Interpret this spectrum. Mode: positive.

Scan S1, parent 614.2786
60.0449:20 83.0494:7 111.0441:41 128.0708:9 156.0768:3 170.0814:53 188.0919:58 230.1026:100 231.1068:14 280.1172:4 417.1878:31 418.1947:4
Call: Ranked ion formulas (unconfirmed): C33H44NO8S+ 0.51. The first would be C33H43NO8S as [M+H]+. If C33H44NO8S+: fragments: 417.1878 C27H29O2S+, 230.1026 C10H16NO5+, 188.0919 C8H14NO4+, 170.0814 C8H12NO3+, 128.0708 C6H10NO2+, 111.0441 C6H7O2+, 83.0494 C5H7O+, 60.0449 C2H6NO+. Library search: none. RT = 0.6 min

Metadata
Species: Mus musculus
Acquired on: Q Exactive
Preparation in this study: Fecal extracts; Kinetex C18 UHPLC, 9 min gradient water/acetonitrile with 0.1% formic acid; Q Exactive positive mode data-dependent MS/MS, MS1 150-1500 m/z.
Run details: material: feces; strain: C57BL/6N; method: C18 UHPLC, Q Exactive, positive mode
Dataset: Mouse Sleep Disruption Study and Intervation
